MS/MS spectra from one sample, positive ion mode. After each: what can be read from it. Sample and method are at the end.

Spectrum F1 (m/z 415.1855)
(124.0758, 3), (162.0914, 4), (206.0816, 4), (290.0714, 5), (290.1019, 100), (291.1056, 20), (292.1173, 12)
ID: Tentative composition C22H27N2O6+. (p = 0.50). RT = 3.3 min.
Peak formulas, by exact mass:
292.1173 = C15H18NO5+
290.1019 = C15H16NO5+
206.0816 = C11H12NO3+

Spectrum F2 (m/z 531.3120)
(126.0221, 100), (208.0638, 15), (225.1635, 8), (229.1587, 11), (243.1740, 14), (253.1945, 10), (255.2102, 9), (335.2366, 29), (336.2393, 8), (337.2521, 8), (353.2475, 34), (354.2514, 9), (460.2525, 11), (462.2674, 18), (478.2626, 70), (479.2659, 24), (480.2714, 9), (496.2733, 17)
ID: Tentative composition C26H47N2O7S+. (p = 0.67). RT = 3.3 min.
Peak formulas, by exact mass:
496.2733 = C26H42NO6S+
478.2626 = C26H40NO5S+
460.2525 = C26H38NO4S+
255.2102 = C19H27+
253.1945 = C19H25+
243.1740 = C17H23O+
229.1587 = C16H21O+
225.1635 = C17H21+
208.0638 = C7H14NO4S+
126.0221 = C2H8NO3S+
Candidates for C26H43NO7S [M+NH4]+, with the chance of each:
CC(CCC(=O)NCCS(=O)(=O)O)C1CCC2C3C(=O)C(O)C4CC(O)CCC4(C)C3CCC12C (in silico) (0.14)
none of these (0.86)

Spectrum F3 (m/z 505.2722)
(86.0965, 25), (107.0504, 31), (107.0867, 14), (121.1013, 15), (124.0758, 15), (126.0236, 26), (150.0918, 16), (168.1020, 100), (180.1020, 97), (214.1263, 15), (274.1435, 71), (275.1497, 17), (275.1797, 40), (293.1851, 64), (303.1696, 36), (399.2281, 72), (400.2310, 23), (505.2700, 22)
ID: Tentative composition C30H37N2O5+. A better scan would help confirm this. (p = 0.71). RT = 3.4 min.
Peak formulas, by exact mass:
505.2700 = C30H37N2O5+ (precursor)
399.2281 = C23H31N2O4+
303.1696 = C17H23N2O3+
293.1851 = C16H25N2O3+
275.1797 = C21H23+
274.1435 = C16H20NO3+
180.1020 = C10H14NO2+
168.1020 = C9H14NO2+
150.0918 = C9H12NO+
124.0758 = C7H10NO+
121.1013 = C9H13+
107.0867 = C8H11+
107.0504 = C7H7O+
86.0965 = C5H12N+

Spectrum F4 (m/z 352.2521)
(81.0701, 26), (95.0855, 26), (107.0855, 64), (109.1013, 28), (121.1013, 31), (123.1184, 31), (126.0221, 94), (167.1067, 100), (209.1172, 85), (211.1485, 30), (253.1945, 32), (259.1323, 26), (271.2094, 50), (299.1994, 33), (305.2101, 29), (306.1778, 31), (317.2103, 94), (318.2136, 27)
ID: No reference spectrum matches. No formula scored well. By mass alone: 121.1013 C9H13+, 109.1013 C8H13+, 107.0855 C8H11+, 95.0855 C7H11+, 81.0701 C6H9+. RT = 3.3 min

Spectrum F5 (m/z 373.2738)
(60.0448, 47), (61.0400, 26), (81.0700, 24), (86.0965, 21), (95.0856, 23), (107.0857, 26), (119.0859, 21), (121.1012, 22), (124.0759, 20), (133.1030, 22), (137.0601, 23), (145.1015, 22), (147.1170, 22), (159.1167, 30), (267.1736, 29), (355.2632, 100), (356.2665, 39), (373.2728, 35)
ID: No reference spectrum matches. No formula scored well. Neutral losses: H2O to 355.2632. By mass alone: 159.1167 C12H15+, 147.1170 C11H15+, 145.1015 C11H13+, 121.1012 C9H13+, 119.0859 C9H11+, 107.0857 C8H11+, 95.0856 C7H11+, 86.0965 C5H12N+, 81.0700 C6H9+, 60.0448 C2H6NO+. RT = 3.3 min

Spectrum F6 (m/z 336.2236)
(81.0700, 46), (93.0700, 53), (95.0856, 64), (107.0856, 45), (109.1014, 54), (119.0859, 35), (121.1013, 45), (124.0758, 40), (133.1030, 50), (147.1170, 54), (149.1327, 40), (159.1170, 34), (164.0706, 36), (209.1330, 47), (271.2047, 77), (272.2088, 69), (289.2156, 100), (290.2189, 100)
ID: Tentative composition C20H31O4+. The selected precursor is its M+1 isotope peak. (p = 0.90). RT = 3.4 min

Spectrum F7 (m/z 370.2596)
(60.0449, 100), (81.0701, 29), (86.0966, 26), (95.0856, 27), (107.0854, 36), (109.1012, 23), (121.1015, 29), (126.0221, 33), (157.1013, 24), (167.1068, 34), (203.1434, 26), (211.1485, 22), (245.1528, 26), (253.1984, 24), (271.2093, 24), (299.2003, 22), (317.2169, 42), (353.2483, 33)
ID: Ion formula C20H36NO5+; adduct and structure open. A better scan would help confirm this. (p = 0.96). RT = 3.3 min.
Peak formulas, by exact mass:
299.2003 = C20H27O2+
203.1434 = C14H19O+
167.1068 = C10H15O2+
157.1013 = C12H13+
121.1015 = C9H13+
109.1012 = C8H13+
107.0854 = C8H11+
95.0856 = C7H11+
81.0701 = C6H9+

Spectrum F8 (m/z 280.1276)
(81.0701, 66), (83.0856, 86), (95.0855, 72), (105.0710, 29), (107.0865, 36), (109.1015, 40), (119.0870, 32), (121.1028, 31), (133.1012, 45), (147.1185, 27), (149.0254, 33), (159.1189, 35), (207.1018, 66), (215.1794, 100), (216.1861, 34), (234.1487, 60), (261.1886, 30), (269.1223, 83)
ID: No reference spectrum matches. No formula scored well. By mass alone: 109.1015 C8H13+, 95.0855 C7H11+, 83.0856 C6H11+, 81.0701 C6H9+. RT = 3.4 min

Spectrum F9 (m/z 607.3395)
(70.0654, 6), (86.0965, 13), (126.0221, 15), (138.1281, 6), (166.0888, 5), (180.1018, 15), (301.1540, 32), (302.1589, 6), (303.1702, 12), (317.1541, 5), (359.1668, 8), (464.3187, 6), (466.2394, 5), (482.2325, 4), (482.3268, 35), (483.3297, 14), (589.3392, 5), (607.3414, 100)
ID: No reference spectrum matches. No formula scored well. By mass alone: 138.1281 C9H16N+, 86.0965 C5H12N+, 70.0654 C4H8N+. RT = 3.3 min

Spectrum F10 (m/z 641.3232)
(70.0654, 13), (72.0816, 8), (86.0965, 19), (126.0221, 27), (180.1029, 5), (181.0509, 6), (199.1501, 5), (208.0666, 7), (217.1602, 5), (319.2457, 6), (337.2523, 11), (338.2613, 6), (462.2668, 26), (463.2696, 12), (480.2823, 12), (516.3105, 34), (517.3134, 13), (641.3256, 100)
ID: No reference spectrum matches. No formula scored well. By mass alone: 86.0965 C5H12N+, 72.0816 C4H10N+, 70.0654 C4H8N+. RT = 3.3 min

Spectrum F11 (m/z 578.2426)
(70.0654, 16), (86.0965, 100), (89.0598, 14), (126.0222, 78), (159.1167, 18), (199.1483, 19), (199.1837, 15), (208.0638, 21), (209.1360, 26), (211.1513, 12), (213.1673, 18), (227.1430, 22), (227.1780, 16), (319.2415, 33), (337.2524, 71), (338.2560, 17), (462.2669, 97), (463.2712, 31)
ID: Tentatively 3-Sulfocholyltaurine, CC(CCC(=O)NCCS(=O)(=O)O)C1CCC2C3C(O)CC4CC(OS(=O)(=O)O)CCC4(C)C3CC(O)C12C or a related isomer (C26H45NO10S2, [M+H-H2O]+). (p = 0.52). RT = 3.4 min.
Peak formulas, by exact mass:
462.2669 = C22H40NO9+
337.2524 = C24H33O+
319.2415 = C24H31+
227.1780 = C17H23+
227.1430 = C16H19O+
213.1673 = C13H25S+
211.1513 = C13H23S+
209.1360 = C13H21S+
208.0638 = C7H14NO4S+
199.1483 = C15H19+
159.1167 = C12H15+
126.0222 = C2H8NO3S+
89.0598 = C4H9O2+
86.0965 = C5H12N+
70.0654 = C4H8N+
Candidates, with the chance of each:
3-Sulfocholyltaurine, CC(CCC(=O)NCCS(=O)(=O)O)C1CCC2C3C(O)CC4CC(OS(=O)(=O)O)CCC4(C)C3CC(O)C12C as [M+H-H2O]+ (0.20)
CC(CCC(=O)NCCS(=O)(=O)O)C1CCC2C3C(OS(=O)(=O)O)CC4CC(O)CCC4(C)C3CC(O)C12C as [M+H-H2O]+ (0.07)
CC(CCC(=O)NCCS(=O)(=O)O)C1CCC2C3C(O)C=C4CC(OS(=O)(=O)O)CCC4(C)C3CCC12C as [M+H]+ (0.06)
none of these (0.67)

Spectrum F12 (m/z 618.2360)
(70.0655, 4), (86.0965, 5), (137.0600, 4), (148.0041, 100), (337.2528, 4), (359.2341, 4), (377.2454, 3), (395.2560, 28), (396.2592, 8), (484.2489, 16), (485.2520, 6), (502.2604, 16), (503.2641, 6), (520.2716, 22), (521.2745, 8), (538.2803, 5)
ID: Tentatively 3-Sulfocholyltaurine, CC(CCC(=O)NCCS(=O)(=O)O)C1CCC2C3C(O)CC4CC(OS(=O)(=O)O)CCC4(C)C3CC(O)C12C or a related isomer (C26H45NO10S2, [M+Na]+). Class: Steroids and steroid derivatives. (p = 0.52). RT = 3.3 min.
Peak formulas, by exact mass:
538.2803 = C26H45NNaO7S+
520.2716 = C26H43NNaO6S+
86.0965 = C5H12N+
70.0655 = C4H8N+
Candidates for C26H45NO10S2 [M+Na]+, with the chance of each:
3-Sulfocholyltaurine, CC(CCC(=O)NCCS(=O)(=O)O)C1CCC2C3C(O)CC4CC(OS(=O)(=O)O)CCC4(C)C3CC(O)C12C (0.14)
CC(CCC(=O)NCCS(=O)(=O)O)C1CCC2C3C(OS(=O)(=O)O)CC4CC(O)CCC4(C)C3CC(O)C12C (0.09)
CC(CCC(=O)NCCS(=O)(=O)O)C1CCC2C3C(OS(=O)(=O)O)C(O)C4CC(O)CCC4(C)C3CCC12C (0.07)
none of these (0.70)

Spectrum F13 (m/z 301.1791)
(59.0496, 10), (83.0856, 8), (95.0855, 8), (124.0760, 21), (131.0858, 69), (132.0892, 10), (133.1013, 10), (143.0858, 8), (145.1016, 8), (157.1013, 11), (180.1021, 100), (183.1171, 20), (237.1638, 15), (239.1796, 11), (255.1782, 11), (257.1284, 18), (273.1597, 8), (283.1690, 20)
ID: Ion formula C19H25O3+; adduct and structure open. (p = 0.97). RT = 3.3 min.
Peak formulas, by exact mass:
283.1690 = C19H23O2+
239.1796 = C18H23+
237.1638 = C18H21+
183.1171 = C14H15+
157.1013 = C12H13+
145.1016 = C11H13+
143.0858 = C11H11+
133.1013 = C10H13+
131.0858 = C10H11+
95.0855 = C7H11+
83.0856 = C6H11+
59.0496 = C3H7O+

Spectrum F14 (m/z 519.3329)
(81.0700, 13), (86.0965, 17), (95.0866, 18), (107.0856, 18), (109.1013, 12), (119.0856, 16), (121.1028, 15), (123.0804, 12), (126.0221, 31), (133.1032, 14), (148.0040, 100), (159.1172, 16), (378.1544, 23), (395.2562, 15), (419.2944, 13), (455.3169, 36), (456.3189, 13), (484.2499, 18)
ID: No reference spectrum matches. No formula scored well. Neutral losses: CH2O2 + H2O to 455.3169. By mass alone: 159.1172 C12H15+, 119.0856 C9H11+, 109.1013 C8H13+, 107.0856 C8H11+, 95.0866 C7H11+, 86.0965 C5H12N+, 81.0700 C6H9+. RT = 3.4 min

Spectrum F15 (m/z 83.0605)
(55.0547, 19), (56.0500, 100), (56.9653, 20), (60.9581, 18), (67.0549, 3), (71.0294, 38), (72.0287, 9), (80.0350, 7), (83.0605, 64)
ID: Likely formula C4H6N2 ([M+H]+, ion C4H7N2+). A better scan would help confirm this. (p = 0.88). RT = 3.3 min.
Peak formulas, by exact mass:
83.0605 = C4H7N2+ (precursor)
56.0500 = C3H6N+
Candidates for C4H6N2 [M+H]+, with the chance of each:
Fomepizole, Cc1cn[nH]c1 (0.42)
4-methylimidazole, Cc1cnc[nH]1 (0.07)
none of these (0.51)

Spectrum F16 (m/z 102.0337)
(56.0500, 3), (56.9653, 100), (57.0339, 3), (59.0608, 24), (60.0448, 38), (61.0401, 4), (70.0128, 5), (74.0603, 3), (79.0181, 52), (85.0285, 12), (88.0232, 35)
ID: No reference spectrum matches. No formula scored well. RT = 3.4 min

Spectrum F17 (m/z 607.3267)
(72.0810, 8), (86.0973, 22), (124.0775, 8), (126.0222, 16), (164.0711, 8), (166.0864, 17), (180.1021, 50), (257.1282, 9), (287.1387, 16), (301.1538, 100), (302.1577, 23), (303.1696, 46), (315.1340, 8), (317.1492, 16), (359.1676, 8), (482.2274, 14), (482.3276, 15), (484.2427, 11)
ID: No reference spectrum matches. No formula scored well. By mass alone: 86.0973 C5H12N+, 72.0810 C4H10N+. RT = 3.4 min

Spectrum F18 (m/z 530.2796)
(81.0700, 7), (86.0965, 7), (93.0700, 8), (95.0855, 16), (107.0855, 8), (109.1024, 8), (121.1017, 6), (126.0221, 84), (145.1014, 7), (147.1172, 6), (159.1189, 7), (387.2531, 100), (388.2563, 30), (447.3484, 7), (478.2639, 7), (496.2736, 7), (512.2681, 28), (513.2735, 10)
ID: Tentative composition C26H44NO8S+. (p = 0.88). RT = 3.4 min.
Peak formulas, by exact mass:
512.2681 = C26H42NO7S+
387.2531 = C24H35O4+
147.1172 = C11H15+
145.1014 = C11H13+
126.0221 = C2H8NO3S+
121.1017 = C9H13+
109.1024 = C8H13+
107.0855 = C8H11+
95.0855 = C7H11+
93.0700 = C7H9+
86.0965 = C5H12N+
81.0700 = C6H9+

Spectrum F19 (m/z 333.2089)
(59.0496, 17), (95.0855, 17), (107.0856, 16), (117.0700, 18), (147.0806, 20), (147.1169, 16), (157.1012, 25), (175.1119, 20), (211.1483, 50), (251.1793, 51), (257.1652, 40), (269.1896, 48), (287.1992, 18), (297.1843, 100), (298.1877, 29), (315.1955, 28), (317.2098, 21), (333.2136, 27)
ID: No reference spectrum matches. No formula scored well. By mass alone: 157.1012 C12H13+, 147.1169 C11H15+, 117.0700 C9H9+, 107.0856 C8H11+, 95.0855 C7H11+, 59.0496 C3H7O+. RT = 3.4 min

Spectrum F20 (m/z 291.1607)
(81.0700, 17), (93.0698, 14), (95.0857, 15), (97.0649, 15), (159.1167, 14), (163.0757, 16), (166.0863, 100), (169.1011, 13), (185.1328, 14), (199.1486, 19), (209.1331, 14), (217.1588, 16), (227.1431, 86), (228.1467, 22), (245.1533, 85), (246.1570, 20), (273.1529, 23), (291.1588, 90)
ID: Likely formula C17H22O4 ([M+H]+, ion C17H23O4+). (p = 0.71). RT = 3.4 min.
Peak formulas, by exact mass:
291.1588 = C17H23O4+ (precursor)
245.1533 = C16H21O2+
227.1431 = C16H19O+
217.1588 = C15H21O+
209.1331 = C16H17+
199.1486 = C15H19+
185.1328 = C14H17+
169.1011 = C13H13+
163.0757 = C10H11O2+
159.1167 = C12H15+
97.0649 = C6H9O+
95.0857 = C7H11+
93.0698 = C7H9+
81.0700 = C6H9+

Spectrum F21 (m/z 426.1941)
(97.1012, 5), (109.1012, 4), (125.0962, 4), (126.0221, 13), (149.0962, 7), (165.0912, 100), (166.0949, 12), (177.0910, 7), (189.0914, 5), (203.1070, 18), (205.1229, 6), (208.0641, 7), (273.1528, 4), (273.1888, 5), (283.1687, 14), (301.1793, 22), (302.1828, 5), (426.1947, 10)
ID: Likely formula C21H31NO6S ([M+H]+, ion C21H32NO6S+). (p = 0.83). RT = 3.4 min.
Peak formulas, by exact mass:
426.1947 = C21H32NO6S+ (precursor)
301.1793 = C19H25O3+
283.1687 = C19H23O2+
273.1888 = C15H29O2S+
273.1528 = C14H25O3S+
208.0641 = C7H14NO4S+
205.1229 = C13H17O2+
203.1070 = C13H15O2+
189.0914 = C12H13O2+
177.0910 = C11H13O2+
165.0912 = C10H13O2+
149.0962 = C10H13O+
126.0221 = C2H8NO3S+
125.0962 = C8H13O+
109.1012 = C8H13+
97.1012 = C7H13+

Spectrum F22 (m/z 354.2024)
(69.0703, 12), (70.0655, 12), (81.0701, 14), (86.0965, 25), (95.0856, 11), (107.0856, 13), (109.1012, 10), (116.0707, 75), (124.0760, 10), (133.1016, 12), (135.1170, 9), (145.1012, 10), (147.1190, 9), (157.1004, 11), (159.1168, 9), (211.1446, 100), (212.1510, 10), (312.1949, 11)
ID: Likely formula C17H27N3O5 ([M+H]+, ion C17H28N3O5+). (p = 0.71). RT = 3.4 min.
Peak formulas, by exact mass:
211.1446 = C11H19N2O2+
159.1168 = C12H15+
157.1004 = C12H13+
145.1012 = C11H13+
135.1170 = C10H15+
133.1016 = C10H13+
124.0760 = C7H10NO+
116.0707 = C5H10NO2+
109.1012 = C8H13+
107.0856 = C8H11+
95.0856 = C7H11+
86.0965 = C5H12N+
81.0701 = C6H9+
70.0655 = C4H8N+
69.0703 = C5H9+

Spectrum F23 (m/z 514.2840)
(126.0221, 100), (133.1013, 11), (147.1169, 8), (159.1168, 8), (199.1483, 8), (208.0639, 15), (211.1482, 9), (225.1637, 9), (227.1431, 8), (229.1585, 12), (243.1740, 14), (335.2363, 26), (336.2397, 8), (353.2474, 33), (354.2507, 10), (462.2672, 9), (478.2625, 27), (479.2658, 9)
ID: Likely formula C26H43NO7S ([M+H]+, ion C26H44NO7S+). Class: Steroids and steroid derivatives. (p = 0.90). RT = 3.3 min.
Peak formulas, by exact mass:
478.2625 = C26H40NO5S+
353.2474 = C24H33O2+
335.2363 = C24H31O+
243.1740 = C17H23O+
229.1585 = C16H21O+
227.1431 = C16H19O+
225.1637 = C17H21+
211.1482 = C16H19+
208.0639 = C7H14NO4S+
199.1483 = C15H19+
159.1168 = C12H15+
147.1169 = C11H15+
133.1013 = C10H13+
126.0221 = C2H8NO3S+
Candidates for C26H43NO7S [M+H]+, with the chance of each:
7-oxo-taurodeoxycholate, CC(CCC(=O)NCCS(=O)(=O)O)C1CCC2C3C(=O)CC4CC(O)CCC4(C)C3CC(O)C12C (0.07)
CC(CCC(=O)NCCS(=O)(=O)O)C1CCC2C3C(=O)C(O)C4CC(O)CCC4(C)C3CCC12C (in silico) (0.06)
none of these (0.87)

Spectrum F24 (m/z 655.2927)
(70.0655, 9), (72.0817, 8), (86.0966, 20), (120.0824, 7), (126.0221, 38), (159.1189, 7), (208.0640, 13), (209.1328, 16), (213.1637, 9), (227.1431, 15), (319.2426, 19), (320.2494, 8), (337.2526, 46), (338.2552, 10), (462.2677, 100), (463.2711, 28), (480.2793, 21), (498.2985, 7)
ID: Likely formula C28H47NO11S2 ([M+NH4]+, ion C28H51N2O11S2+). (p = 0.75). RT = 3.4 min.
Peak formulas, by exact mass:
227.1431 = C16H19O+
213.1637 = C16H21+
208.0640 = C7H14NO4S+
126.0221 = C2H8NO3S+
86.0966 = C5H12N+
72.0817 = C4H10N+
70.0655 = C4H8N+

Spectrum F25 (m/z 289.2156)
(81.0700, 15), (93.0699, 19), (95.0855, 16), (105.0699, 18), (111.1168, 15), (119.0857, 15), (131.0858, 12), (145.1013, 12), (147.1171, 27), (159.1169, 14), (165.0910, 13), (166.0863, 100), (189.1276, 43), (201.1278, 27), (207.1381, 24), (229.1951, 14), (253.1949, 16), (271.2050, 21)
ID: Ion formula C19H29O2+; adduct and structure open. A better scan would help confirm this. (p = 0.91). RT = 3.3 min.
Peak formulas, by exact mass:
271.2050 = C19H27O+
253.1949 = C19H25+
229.1951 = C17H25+
207.1381 = C13H19O2+
201.1278 = C14H17O+
189.1276 = C13H17O+
165.0910 = C10H13O2+
159.1169 = C12H15+
147.1171 = C11H15+
145.1013 = C11H13+
131.0858 = C10H11+
119.0857 = C9H11+
111.1168 = C8H15+
105.0699 = C8H9+
95.0855 = C7H11+
93.0699 = C7H9+
81.0700 = C6H9+

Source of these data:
Source: Mus musculus
Acquired on: Q-Exactive
Preparation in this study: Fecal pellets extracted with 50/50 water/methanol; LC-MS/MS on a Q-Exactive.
Time: collection 10
Setting: In chamber
Extract: 50/50 water/methanol
Dose: 6 weeks
Treatment: intermittent hypoxia (IHH)
Latitude and longitude as deposited: 32.84 N, 117.26 W
Material: feces
Cage: 5
Medium: high-fat diet
Genotype: LDLR knockout
Study: Mouse Fecal Metabolites
